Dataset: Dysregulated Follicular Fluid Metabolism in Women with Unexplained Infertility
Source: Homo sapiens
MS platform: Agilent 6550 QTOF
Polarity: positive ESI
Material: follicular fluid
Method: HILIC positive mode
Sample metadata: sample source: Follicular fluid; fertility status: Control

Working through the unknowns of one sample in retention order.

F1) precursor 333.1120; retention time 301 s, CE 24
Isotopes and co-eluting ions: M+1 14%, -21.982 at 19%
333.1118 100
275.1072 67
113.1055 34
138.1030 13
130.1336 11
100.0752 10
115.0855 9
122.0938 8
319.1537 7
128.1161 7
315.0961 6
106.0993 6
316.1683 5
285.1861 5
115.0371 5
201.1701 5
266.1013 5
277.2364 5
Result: By mass alone: 115.0855 C5H11N2O+. No confident formula. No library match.

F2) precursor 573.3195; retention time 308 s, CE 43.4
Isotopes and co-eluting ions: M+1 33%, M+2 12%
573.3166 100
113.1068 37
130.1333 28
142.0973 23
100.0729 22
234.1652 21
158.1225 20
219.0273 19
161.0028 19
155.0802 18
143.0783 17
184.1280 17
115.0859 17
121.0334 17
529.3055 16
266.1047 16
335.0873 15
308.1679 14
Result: By mass alone: 155.0802 C7H11N2O2+. No confident formula. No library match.

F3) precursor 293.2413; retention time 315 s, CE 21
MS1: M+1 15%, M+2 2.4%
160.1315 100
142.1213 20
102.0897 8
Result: Tentatively Edetol, CC(O)CN(CCN(CC(C)O)CC(C)O)CC(C)O (C14H32N2O4, [M+H]+).
Peak formulas, by exact mass: m/z 102.0897 C5H12NO+; m/z 142.1213 C8H16NO+; m/z 160.1315 C8H18NO2+
Possible structures for C14H32N2O4 [M+H]+ (probability): Edetol, CC(O)CN(CCN(CC(C)O)CC(C)O)CC(C)O: 0.51; other: 0.49

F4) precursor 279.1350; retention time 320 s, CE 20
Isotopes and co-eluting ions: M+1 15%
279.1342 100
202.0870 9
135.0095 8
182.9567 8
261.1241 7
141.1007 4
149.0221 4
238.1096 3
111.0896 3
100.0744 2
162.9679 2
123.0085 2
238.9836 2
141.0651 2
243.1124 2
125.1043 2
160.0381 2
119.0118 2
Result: Losses from the precursor: H2O to 261.1241, 2 H2O to 243.1124. By mass alone: 141.1007 C7H13N2O+, 100.0744 C5H10NO+. No confident formula. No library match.

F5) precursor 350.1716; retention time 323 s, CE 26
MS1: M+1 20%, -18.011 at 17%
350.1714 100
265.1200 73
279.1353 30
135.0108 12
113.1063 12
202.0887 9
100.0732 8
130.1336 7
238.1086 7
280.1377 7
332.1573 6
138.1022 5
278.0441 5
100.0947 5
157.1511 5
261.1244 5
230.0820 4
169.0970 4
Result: By mass alone: 113.1063 C6H13N2+. No confident formula. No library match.

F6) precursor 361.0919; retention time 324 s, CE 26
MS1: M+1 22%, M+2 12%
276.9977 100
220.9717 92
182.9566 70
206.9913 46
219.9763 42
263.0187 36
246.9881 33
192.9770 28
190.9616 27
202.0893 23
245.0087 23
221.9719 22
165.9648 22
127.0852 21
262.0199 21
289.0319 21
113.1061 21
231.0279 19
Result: By mass alone: 127.0852 C6H11N2O+, 113.1061 C6H13N2+. No confident formula. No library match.

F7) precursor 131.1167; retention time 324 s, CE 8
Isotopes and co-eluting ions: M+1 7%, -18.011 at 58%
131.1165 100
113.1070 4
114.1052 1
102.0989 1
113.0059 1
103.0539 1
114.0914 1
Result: Tentative composition C6H15N2O+. This scan alone may not settle the call.

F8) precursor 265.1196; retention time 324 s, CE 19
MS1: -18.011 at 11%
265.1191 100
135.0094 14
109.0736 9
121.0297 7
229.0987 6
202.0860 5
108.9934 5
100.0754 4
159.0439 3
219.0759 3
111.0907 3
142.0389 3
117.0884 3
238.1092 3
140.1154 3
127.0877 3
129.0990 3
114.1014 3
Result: Tentative composition C18H17O2+. This scan alone may not settle the call.
